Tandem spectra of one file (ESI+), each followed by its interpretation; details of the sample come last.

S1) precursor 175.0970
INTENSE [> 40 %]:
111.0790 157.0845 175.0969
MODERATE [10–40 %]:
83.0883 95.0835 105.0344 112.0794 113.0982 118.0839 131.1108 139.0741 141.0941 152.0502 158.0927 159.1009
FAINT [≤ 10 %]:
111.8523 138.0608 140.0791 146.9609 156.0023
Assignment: Composition C8H15O4+; not identified further. A better scan would help confirm this. tR 163 s.

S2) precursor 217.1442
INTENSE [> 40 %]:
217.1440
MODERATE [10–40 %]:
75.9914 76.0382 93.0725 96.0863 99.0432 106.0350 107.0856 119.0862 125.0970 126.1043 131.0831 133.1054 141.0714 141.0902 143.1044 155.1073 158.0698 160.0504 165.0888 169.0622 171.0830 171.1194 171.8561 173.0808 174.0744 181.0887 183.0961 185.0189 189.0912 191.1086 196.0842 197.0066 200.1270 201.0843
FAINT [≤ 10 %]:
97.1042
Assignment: Tentative composition C11H21O4+. Some main peaks are unassigned, so the spectrum may be mixed. tR 163 s.

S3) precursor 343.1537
INTENSE [> 40 %]:
163.0755 [C10H11O2+]
MODERATE [10–40 %]:
99.0452 100.0507 105.0326 [C7H5O+] 164.0760 173.0900 181.0495 [C9H9O4+] 199.0596 [C9H11O5+] 255.1118 325.0974
FAINT [≤ 10 %]:
101.0620 109.0653 [C7H9O+] 113.0622 125.0573 130.0976 135.0812 [C9H11O+] 140.0570 141.0973 161.1310 165.0857 168.1318 169.0817 179.0730 182.0522 183.0584 211.0739 217.1646 227.1291 [C12H19O4+] 230.1875 253.1377 268.0478 281.0770 307.1931 323.1457 326.1673 341.1908
Assignment: [M+H]+ of C20H22O5; a weak lead is Di(propylene glycol) dibenzoate, CC(COCC(C)OC(=O)c1ccccc1)OC(=O)c1ccccc1 or something close to it. tR 161 s.
Ranked candidates for C20H22O5 [M+H]+: Di(propylene glycol) dibenzoate, CC(COCC(C)OC(=O)c1ccccc1)OC(=O)c1ccccc1: 43%; 2-(2-benzoyloxypropoxy)propyl benzoate, CC(COC(=O)c1ccccc1)OCC(C)OC(=O)c1ccccc1: 3%; not listed: 54%

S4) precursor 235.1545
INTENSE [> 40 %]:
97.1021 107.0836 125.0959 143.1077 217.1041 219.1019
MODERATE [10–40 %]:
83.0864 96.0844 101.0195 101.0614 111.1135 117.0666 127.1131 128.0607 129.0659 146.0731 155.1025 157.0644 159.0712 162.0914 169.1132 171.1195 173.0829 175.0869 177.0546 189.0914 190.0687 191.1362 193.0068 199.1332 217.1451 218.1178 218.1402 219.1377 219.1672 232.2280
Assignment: Tentative composition C11H23O5+. Some main peaks are unassigned, so the spectrum may be mixed. tR 164 s.

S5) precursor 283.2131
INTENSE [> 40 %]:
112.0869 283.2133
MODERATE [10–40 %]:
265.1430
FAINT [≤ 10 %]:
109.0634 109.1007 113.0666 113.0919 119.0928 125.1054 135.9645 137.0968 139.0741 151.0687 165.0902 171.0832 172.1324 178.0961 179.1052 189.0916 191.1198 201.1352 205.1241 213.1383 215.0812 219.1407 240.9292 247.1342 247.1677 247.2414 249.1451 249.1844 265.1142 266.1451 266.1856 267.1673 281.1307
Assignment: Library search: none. Ranked ion formulas (unconfirmed): C14H27N4O2+ 0.57. Top candidate: [M+H]+ of C14H26N4O2. Assuming C14H27N4O2+: fragments: 266.1856 C14H24N3O2+, 201.1352 C8H17N4O2+, 172.1324 C9H18NO2+, 165.0902 C10H13O2+, 137.0968 C9H13O+, 112.0869 C5H10N3+, 109.1007 C8H13+. tR 168 s.

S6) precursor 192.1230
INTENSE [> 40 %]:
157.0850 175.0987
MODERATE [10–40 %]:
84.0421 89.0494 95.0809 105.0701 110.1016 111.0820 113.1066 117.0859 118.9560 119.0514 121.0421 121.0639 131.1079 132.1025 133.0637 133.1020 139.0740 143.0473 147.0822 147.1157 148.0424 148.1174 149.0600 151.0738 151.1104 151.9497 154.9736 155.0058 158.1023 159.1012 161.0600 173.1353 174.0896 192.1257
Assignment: Tentative composition C8H18NO4+. Some main peaks are unassigned, so the spectrum may be mixed. tR 161 s.

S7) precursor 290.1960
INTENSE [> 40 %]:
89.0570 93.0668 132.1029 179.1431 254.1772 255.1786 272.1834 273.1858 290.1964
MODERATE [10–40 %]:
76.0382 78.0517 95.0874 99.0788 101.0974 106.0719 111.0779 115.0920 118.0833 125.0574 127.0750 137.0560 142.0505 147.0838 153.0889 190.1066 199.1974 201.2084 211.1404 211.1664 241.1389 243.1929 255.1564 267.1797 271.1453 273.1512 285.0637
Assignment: Tentative composition C14H28NO5+. A better scan would help confirm this. Some main peaks are unassigned, so the spectrum may be mixed. tR 167 s.

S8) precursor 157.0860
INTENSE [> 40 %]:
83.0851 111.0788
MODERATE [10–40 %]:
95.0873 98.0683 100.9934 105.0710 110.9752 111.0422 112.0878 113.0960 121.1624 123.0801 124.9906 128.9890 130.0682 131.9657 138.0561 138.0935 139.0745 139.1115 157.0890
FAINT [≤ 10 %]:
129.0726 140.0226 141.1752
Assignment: Composition C8H13O3+; not identified further. tR 161 s.

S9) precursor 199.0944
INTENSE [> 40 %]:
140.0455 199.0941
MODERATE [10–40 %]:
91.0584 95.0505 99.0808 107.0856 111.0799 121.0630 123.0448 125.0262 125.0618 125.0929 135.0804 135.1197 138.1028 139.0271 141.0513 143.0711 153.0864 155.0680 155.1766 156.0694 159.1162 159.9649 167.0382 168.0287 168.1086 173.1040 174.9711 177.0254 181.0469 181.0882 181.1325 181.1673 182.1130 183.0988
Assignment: Tentative composition C8H16NaO4+. A better scan would help confirm this. tR 162 s.

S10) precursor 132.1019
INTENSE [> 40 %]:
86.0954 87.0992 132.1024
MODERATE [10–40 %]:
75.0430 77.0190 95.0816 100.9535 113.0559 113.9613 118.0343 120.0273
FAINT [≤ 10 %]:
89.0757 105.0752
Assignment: Likely formula C6H13NO2 ([M+H]+, ion C6H14NO2+). tR 157 s.

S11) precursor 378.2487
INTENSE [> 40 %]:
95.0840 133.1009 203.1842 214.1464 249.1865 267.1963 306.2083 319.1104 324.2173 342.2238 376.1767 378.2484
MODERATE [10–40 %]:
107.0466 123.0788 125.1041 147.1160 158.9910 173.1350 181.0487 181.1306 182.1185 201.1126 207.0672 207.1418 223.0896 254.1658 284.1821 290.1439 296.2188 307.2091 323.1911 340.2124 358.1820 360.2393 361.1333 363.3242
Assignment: Tentative composition C18H36NO7+. tR 165 s.

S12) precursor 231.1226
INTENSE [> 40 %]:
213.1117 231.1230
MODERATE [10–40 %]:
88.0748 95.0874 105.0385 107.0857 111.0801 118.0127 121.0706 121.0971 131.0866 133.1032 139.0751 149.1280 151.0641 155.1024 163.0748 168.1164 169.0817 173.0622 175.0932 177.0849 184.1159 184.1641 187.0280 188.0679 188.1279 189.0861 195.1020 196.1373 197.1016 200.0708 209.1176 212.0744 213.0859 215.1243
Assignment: Tentative composition C11H19O5+. Some main peaks are unassigned, so the spectrum may be mixed. tR 157 s.

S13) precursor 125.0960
INTENSE [> 40 %]:
125.0956 [precursor]
MODERATE [10–40 %]:
81.0712 97.1015 [C7H13+ (CO lost)] 107.0856 [C8H11+ (H2O lost)]
FAINT [≤ 10 %]:
80.8887
Assignment: Likely formula C8H12O ([M+H]+, ion C8H13O+). tR 165 s.
Ranked candidates for C8H12O [M+H]+: 2E,7-Octadienal, C=CCCCC=CC=O: 6%; 2-methylcyclohept-2-en-1-one, CC1=CCCCCC1=O: 6%; 2,5-dimethylcyclohex-2-en-1-one, CC1=CCC(C)CC1=O: 4%; not listed: 84%

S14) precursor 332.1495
INTENSE [> 40 %]:
149.0600 [C9H9O2+]
MODERATE [10–40 %]:
150.0640 298.2019 316.2116
FAINT [≤ 10 %]:
76.0365 105.0338 [C7H5O+] 125.0990 137.0585 187.1490 [C14H19+] 221.1548 280.1905 314.1974
Assignment: Tentative composition C18H22NO5+. tR 164 s.

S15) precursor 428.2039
INTENSE [> 40 %]:
184.0730 [C5H15NO4P+] 428.2054 [precursor]
MODERATE [10–40 %]:
104.1060 [C5H14NO+]
FAINT [≤ 10 %]:
99.0485 111.0862 112.0887 113.0665 113.0960 [C7H13O+] 124.0811 133.9645 [C2HNO4P+] 134.1049 144.1764 147.1175 [C11H15+] 159.9799 [C4H3NO4P+] 164.8080 165.0939 185.0865 192.0771 211.0940 221.1224 233.1253 236.1344 237.0875 [C9H18O5P+] 241.0832 [C8H18O6P+] 245.1380 [C12H21O5+] 249.0617 253.1408 257.1404 271.1098 325.1378 343.1369 359.9521 361.1863 410.1989 415.2577 426.2179
Assignment: A weak lead: LPC 9:1;O2, C17H34NO9P, [M+H]+. A better scan would help confirm this. tR 160 s.

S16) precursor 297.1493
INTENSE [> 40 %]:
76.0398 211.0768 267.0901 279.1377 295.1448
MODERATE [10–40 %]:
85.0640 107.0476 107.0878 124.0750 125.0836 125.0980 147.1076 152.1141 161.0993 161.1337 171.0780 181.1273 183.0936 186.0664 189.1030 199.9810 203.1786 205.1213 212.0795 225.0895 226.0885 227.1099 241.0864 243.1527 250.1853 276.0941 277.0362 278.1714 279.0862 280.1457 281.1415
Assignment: Likely formula C19H20O3 ([M+H]+, ion C19H21O3+). Some main peaks are unassigned, so the spectrum may be mixed. tR 168 s.

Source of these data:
Sample origin: Homo sapiens
Mass spectrometer: maXis
Preparation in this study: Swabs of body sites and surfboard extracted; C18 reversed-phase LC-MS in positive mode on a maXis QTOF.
Material: skin swab: Ear
Method: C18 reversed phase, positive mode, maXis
Dataset: Surferbiome Ireland
Accession: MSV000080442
